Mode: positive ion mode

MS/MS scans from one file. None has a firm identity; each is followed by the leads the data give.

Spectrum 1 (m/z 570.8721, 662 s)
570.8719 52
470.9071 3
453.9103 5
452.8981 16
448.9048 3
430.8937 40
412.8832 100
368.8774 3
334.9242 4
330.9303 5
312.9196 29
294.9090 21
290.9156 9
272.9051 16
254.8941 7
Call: Likely inorganic or metal-containing ion.

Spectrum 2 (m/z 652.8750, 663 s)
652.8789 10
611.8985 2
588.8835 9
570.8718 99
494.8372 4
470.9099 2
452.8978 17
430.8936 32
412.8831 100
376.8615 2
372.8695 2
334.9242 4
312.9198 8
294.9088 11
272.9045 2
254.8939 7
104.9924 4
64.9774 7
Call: Likely inorganic or metal-containing ion.

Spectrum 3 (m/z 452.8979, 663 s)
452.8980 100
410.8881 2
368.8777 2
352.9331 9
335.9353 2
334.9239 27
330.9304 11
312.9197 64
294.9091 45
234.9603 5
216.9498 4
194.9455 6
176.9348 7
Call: Likely inorganic or metal-containing ion.

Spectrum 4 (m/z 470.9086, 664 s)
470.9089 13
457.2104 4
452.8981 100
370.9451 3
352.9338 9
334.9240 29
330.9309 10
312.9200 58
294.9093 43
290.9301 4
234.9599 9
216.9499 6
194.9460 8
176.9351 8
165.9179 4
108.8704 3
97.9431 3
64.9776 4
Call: Likely inorganic or metal-containing ion.

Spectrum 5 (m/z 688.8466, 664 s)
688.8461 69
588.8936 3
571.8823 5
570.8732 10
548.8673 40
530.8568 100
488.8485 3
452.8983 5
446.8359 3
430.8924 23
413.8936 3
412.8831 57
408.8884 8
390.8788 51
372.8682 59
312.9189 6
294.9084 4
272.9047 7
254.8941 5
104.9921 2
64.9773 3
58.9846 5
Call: Likely inorganic or metal-containing ion.

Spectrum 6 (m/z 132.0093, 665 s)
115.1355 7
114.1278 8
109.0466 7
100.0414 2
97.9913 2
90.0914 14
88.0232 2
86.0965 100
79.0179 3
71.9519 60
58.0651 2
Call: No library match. Formula: undetermined.

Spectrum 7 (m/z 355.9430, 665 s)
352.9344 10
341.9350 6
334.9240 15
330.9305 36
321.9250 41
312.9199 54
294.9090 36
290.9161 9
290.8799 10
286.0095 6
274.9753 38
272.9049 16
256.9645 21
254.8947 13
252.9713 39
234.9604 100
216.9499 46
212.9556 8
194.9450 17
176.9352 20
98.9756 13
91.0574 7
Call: Likely inorganic or metal-containing ion.

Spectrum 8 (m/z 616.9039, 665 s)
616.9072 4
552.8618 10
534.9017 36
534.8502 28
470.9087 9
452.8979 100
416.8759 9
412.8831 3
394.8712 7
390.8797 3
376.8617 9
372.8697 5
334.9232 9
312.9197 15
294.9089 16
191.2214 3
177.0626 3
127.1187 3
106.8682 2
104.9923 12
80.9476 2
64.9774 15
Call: Likely inorganic or metal-containing ion.

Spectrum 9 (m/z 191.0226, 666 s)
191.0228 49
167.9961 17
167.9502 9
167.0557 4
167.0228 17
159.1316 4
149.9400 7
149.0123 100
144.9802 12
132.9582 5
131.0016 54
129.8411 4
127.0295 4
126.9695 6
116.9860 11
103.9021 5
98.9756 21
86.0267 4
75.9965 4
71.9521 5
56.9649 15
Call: Likely calcium adduct ion: CaC5H11O5+.

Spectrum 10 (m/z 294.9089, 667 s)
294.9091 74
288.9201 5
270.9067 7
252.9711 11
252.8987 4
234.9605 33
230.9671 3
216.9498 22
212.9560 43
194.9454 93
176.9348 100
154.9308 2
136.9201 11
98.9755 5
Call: Likely inorganic or metal-containing ion.

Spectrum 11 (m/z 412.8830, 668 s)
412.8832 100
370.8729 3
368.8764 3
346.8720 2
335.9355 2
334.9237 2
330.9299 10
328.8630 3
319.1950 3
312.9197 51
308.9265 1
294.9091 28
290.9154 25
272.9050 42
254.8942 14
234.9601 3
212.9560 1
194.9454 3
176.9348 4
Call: Likely inorganic or metal-containing ion.

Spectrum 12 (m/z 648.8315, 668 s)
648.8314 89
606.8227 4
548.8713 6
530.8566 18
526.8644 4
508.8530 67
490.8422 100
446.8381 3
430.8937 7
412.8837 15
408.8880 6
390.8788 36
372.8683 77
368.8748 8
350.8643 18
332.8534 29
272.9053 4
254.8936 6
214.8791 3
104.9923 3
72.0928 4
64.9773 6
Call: Likely inorganic or metal-containing ion.

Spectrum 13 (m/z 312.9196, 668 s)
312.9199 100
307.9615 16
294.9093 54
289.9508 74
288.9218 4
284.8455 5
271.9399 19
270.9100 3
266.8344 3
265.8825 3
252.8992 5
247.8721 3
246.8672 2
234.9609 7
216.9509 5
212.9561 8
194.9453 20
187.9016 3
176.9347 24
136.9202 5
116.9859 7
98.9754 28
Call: Likely inorganic or metal-containing ion.

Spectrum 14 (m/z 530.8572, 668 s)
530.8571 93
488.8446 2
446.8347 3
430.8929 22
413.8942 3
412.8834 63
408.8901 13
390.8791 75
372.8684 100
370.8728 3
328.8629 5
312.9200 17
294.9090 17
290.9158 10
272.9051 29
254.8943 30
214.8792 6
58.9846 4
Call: Likely inorganic or metal-containing ion.

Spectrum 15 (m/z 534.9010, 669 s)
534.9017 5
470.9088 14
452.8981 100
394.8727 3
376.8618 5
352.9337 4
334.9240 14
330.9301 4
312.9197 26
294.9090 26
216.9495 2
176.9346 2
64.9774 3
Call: Likely inorganic or metal-containing ion.

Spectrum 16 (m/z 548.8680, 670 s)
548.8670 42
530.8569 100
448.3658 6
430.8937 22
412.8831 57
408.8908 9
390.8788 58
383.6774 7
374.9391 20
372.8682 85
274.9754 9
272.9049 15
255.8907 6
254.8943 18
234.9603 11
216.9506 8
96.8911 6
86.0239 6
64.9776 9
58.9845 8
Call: Likely inorganic or metal-containing ion.

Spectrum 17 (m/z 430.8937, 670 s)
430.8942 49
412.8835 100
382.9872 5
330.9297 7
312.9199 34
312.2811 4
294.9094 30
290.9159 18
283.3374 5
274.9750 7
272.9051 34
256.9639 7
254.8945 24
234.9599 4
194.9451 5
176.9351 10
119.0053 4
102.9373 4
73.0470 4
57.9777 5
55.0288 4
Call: Likely inorganic or metal-containing ion.

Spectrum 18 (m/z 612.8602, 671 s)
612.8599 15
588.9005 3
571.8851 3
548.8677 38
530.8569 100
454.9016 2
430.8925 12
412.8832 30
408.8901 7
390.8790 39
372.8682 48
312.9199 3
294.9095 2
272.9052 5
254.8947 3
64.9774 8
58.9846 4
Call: Likely inorganic or metal-containing ion.

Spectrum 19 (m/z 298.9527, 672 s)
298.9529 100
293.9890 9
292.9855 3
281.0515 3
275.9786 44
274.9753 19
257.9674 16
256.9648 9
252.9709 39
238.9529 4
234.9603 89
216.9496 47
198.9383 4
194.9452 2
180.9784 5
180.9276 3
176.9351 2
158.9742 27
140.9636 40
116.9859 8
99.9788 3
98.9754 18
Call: Likely inorganic or metal-containing ion.

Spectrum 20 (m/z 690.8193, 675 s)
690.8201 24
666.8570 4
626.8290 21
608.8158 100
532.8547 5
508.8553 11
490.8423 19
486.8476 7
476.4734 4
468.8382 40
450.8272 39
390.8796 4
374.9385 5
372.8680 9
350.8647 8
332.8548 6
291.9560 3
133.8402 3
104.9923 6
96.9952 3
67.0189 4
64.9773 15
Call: Likely inorganic or metal-containing ion.

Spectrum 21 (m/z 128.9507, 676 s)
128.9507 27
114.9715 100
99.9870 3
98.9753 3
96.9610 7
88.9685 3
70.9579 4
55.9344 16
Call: Likely iron adduct ion: FeC2H3NO2+.

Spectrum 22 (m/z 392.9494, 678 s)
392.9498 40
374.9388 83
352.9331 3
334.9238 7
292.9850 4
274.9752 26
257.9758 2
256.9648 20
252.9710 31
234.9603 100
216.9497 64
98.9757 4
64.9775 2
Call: Likely inorganic or metal-containing ion.
